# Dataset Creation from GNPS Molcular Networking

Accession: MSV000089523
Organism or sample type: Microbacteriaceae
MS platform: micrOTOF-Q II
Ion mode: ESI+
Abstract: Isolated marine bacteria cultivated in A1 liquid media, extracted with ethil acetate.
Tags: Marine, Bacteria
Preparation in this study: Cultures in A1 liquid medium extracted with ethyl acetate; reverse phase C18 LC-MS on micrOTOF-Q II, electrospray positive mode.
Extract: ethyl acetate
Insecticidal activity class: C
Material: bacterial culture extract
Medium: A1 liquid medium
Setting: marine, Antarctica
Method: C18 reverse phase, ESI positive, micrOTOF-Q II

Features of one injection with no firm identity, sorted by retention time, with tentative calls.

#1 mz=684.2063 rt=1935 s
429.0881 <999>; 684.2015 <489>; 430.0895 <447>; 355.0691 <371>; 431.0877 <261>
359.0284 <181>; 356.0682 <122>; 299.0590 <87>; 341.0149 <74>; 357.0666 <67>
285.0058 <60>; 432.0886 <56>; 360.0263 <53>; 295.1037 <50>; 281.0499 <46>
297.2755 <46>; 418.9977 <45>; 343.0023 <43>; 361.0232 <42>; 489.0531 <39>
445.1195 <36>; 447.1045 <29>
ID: Likely siloxane background ion.

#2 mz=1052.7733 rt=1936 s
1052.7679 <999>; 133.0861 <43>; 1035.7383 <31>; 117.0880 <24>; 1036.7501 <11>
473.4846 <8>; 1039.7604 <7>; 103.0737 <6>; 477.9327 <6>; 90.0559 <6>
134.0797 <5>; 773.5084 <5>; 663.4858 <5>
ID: Neutral losses: NH3 to 1035.7383. By mass alone: 133.0861 C6H13O3+.

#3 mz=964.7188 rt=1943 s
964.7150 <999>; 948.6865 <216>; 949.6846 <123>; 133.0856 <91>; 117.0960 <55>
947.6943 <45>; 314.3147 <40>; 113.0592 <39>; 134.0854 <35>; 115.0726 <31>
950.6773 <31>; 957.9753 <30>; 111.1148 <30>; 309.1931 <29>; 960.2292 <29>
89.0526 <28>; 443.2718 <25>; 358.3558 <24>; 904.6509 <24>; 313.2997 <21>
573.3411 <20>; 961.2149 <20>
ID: By mass alone: 133.0856 C6H13O3+, 113.0592 C6H9O2+.

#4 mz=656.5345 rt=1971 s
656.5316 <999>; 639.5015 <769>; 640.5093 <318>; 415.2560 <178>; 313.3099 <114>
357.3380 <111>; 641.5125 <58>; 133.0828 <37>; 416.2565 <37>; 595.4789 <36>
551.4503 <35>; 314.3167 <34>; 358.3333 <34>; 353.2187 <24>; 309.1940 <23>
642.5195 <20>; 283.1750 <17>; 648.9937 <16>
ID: Tentatively CCCCCCCCCCCCCCCCOCCOCCOCCOCCOCCOCCOCCOCCOCCO or a related isomer (C34H70O10, [M+NH4]+). Likely class: Organooxygen compounds.
Annotated peaks: m/z 656.5316 C34H74NO10+ precursor; m/z 639.5015 C34H71O10+; m/z 551.4503 C30H63O8+; m/z 357.3380 C25H43N+•; m/z 313.3099 C20H41O2+
Structure candidates for C34H70O10 [M+NH4]+, most likely first: CCCCCCCCCCCCCCCCOCCOCCOCCOCCOCCOCCOCCOCCOCCO (0.52); none of these (0.48)

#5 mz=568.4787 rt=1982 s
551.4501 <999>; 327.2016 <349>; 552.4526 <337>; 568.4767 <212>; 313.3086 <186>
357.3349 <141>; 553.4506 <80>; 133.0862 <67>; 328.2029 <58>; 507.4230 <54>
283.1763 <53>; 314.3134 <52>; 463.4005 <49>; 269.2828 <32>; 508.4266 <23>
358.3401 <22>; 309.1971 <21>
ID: Tentatively CCCCCCCCCCCCCCCCOCCOCCOCCOCCOCCOCCOCCO or a related isomer (C30H62O8, [M+NH4]+).

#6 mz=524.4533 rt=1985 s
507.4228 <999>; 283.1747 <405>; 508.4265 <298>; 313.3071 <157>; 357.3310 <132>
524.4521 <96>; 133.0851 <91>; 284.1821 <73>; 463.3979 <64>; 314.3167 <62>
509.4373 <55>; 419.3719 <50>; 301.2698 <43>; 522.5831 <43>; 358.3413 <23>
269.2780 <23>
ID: Tentatively CCCCCCCCCCCCCCCCOCCOCCOCCOCCOCCOCCO or a related isomer (C28H58O7, [M+NH4]+). Likely class: Organooxygen compounds.
Annotated peaks: m/z 524.4521 C28H62NO7+ precursor; m/z 507.4228 C28H59O7+; m/z 463.3979 C26H55O6+; m/z 419.3719 C24H51O5+; m/z 283.1747 C12H27O7+
Structure candidates for C28H58O7 [M+NH4]+, most likely first: CCCCCCCCCCCCCCCCOCCOCCOCCOCCOCCOCCO (0.52); none of these (0.48)

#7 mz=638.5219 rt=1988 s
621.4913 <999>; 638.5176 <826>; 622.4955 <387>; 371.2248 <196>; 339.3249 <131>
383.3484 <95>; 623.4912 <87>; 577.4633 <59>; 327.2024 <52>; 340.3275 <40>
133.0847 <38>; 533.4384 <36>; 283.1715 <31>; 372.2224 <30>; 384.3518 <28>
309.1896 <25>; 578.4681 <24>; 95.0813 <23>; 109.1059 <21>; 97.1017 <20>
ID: Ion C34H72NO9+, likely [M+NH4]+ of C34H68O9; structure open.
Annotated peaks: m/z 638.5176 C34H72NO9+ precursor; m/z 621.4913 C34H69O9+; m/z 577.4633 C32H65O8+; m/z 371.2248 C16H35O9+; m/z 339.3249 C22H43O2+
Structure candidates for C34H68O9 [M+NH4]+, most likely first: CCCCCCCCC=CCCCCCCCCOCCOCCOCCOCCOCCOCCOCCOCCO (0.40); none of these (0.60)

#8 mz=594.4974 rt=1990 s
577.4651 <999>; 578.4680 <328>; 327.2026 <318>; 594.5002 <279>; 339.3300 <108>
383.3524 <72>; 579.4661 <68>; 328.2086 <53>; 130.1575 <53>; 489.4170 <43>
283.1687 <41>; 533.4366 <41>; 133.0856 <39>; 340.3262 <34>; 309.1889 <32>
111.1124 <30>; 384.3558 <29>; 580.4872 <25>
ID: Best ion formula, uncertain: C32H68NO8+. A better scan would help confirm this.
Annotated peaks: m/z 577.4651 C32H65O8+; m/z 533.4366 C30H61O7+
Structure candidates for C32H64O8 [M+NH4]+, most likely first: CCCCCCCCC=CCCCCCCCCOCCOCCOCCOCCOCCOCCOCCO (0.30); none of these (0.70)

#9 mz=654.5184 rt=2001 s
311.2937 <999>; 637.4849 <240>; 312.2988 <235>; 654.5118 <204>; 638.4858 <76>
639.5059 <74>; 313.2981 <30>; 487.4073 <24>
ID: Best ion formula, uncertain: C34H72NO10+. A better scan would help confirm this.
Annotated peaks: m/z 654.5118 C34H72NO10+ precursor; m/z 637.4849 C34H69O10+; m/z 311.2937 C20H39O2+
Structure candidates for C34H68O10 [M+NH4]+, most likely first: CCCCCCCCCCCCCCCCCC(=O)OCCOCCOCCOCCOCCOCCOCCOCCO (0.30); none of these (0.70)

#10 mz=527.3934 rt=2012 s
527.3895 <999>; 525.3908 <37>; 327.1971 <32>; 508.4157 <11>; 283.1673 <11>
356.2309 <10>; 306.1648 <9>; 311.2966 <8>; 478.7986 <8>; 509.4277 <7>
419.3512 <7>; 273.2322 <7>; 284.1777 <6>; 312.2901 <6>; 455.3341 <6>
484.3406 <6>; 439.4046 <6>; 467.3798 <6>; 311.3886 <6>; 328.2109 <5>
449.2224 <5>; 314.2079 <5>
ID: Ion formula C28H56NaO7+; adduct and structure open. Another ion of the same compound would help confirm this.

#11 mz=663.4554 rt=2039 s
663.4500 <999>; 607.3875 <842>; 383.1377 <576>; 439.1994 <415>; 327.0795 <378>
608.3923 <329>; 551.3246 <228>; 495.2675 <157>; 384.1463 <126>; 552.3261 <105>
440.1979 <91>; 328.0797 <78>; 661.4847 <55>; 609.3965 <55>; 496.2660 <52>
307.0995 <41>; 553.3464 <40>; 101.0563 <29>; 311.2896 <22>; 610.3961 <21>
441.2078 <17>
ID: Likely Tris(2,4-di-tert-butylphenyl)phosphate, CC(C)(C)c1ccc(OP(=O)(Oc2ccc(C(C)(C)C)cc2C(C)(C)C)Oc2ccc(C(C)(C)C)cc2C(C)(C)C)c(C(C)(C)C)c1 (C42H63O4P, [M+H]+). Likely class: Organic phosphoric acids and derivatives.
Annotated peaks: m/z 663.4500 C42H64O4P+ precursor; m/z 607.3875 C38H56O4P+; m/z 551.3246 C34H48O4P+; m/z 439.1994 C26H32O4P+; m/z 384.1463 C22H25O4P+•; m/z 383.1377 C22H24O4P+
Structure candidates for C42H63O4P [M+H]+, most likely first: Tris(2,4-di-tert-butylphenyl)phosphate, CC(C)(C)c1ccc(OP(=O)(Oc2ccc(C(C)(C)C)cc2C(C)(C)C)Oc2ccc(C(C)(C)C)cc2C(C)(C)C)c(C(C)(C)C)c1 (0.81); none of these (0.19)

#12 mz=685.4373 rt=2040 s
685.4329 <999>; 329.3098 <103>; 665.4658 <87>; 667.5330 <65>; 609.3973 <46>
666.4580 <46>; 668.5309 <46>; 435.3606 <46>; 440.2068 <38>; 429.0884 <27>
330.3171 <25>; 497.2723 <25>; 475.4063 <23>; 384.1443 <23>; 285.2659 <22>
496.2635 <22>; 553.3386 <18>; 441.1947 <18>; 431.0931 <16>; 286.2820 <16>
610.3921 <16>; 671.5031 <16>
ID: Best ion formula, uncertain: C42H63NaO4P+. Another ion of the same compound would help confirm this.

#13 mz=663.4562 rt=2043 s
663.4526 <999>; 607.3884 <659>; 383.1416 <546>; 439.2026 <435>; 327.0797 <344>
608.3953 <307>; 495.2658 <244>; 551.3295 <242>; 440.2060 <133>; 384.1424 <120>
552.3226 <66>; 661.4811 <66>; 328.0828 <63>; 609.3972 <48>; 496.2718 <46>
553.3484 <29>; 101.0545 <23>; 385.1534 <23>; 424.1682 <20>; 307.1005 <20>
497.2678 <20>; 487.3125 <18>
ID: Likely Tris(2,4-di-tert-butylphenyl)phosphate, CC(C)(C)c1ccc(OP(=O)(Oc2ccc(C(C)(C)C)cc2C(C)(C)C)Oc2ccc(C(C)(C)C)cc2C(C)(C)C)c(C(C)(C)C)c1 (C42H63O4P, [M+H]+). Likely class: Organic phosphoric acids and derivatives.
Annotated peaks: m/z 663.4526 C42H64O4P+ precursor; m/z 608.3953 C38H57O4P+•; m/z 607.3884 C38H56O4P+; m/z 495.2658 C30H40O4P+; m/z 439.2026 C26H32O4P+
Structure candidates for C42H63O4P [M+H]+, most likely first: Tris(2,4-di-tert-butylphenyl)phosphate, CC(C)(C)c1ccc(OP(=O)(Oc2ccc(C(C)(C)C)cc2C(C)(C)C)Oc2ccc(C(C)(C)C)cc2C(C)(C)C)c(C(C)(C)C)c1 (0.79); none of these (0.21)

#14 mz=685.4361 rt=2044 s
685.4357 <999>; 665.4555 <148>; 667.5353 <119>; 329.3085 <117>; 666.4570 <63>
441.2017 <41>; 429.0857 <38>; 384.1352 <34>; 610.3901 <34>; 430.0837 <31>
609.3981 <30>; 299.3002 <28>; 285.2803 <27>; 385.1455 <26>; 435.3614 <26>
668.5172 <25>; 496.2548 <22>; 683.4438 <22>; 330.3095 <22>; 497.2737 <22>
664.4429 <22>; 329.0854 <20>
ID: Best ion formula, uncertain: C42H63NaO4P+. Another ion of the same compound would help confirm this.

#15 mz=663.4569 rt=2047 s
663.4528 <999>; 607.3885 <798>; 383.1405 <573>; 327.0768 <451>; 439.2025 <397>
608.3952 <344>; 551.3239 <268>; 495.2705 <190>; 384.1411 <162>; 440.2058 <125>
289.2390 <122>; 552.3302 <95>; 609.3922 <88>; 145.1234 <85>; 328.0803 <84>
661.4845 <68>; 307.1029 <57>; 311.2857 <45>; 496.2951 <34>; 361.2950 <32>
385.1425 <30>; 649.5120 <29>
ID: Likely Tris(2,4-di-tert-butylphenyl)phosphate, CC(C)(C)c1ccc(OP(=O)(Oc2ccc(C(C)(C)C)cc2C(C)(C)C)Oc2ccc(C(C)(C)C)cc2C(C)(C)C)c(C(C)(C)C)c1 (C42H63O4P, [M+H]+). A better scan would help confirm this.
Annotated peaks: m/z 663.4528 C42H64O4P+ precursor; m/z 608.3952 C38H57O4P+•; m/z 607.3885 C38H56O4P+; m/z 551.3239 C34H48O4P+; m/z 439.2025 C26H32O4P+; m/z 383.1405 C22H24O4P+; m/z 327.0768 C18H16O4P+
Structure candidates for C42H63O4P [M+H]+, most likely first: Tris(2,4-di-tert-butylphenyl)phosphate, CC(C)(C)c1ccc(OP(=O)(Oc2ccc(C(C)(C)C)cc2C(C)(C)C)Oc2ccc(C(C)(C)C)cc2C(C)(C)C)c(C(C)(C)C)c1 (0.78); none of these (0.22)

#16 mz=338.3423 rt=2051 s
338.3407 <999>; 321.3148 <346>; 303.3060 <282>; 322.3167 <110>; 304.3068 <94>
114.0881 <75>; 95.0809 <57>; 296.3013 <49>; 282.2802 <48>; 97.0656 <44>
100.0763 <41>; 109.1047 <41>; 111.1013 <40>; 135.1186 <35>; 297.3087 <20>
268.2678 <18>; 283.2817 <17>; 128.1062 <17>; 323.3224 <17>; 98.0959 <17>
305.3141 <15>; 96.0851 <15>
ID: Ion formula C22H44NO+; adduct and structure open.

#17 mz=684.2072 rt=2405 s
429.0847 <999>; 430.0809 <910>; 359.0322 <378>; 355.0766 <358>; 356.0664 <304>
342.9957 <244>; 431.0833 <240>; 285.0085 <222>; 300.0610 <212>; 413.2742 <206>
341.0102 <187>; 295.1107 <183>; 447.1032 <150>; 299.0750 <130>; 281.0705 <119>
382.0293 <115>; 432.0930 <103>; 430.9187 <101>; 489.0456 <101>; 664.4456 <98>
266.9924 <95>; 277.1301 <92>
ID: Likely siloxane background ion. A better scan would help confirm this.

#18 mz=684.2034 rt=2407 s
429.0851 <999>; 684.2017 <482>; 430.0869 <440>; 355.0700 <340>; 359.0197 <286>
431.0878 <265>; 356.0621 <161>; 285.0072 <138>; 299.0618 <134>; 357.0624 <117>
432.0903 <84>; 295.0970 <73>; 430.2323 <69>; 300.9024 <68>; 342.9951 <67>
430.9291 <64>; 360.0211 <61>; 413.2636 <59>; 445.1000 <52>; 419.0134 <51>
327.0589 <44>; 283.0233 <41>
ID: Likely siloxane background ion. A better scan would help confirm this.

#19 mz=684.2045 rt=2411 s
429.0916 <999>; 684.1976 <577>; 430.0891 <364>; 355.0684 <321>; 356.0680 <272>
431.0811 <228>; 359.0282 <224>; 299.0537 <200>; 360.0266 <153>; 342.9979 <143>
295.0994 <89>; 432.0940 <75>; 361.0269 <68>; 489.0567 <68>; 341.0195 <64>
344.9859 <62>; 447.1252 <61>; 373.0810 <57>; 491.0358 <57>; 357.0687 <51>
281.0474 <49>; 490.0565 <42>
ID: Likely siloxane background ion. A better scan would help confirm this.

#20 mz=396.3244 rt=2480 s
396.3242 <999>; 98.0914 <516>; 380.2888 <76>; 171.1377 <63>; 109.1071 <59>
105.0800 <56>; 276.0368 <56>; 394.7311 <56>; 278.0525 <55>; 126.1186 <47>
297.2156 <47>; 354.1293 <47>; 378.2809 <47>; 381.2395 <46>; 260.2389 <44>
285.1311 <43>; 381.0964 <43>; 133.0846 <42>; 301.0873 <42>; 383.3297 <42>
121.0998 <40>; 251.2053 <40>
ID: By mass alone: 171.1377 C10H19O2+, 121.0998 C9H13+.
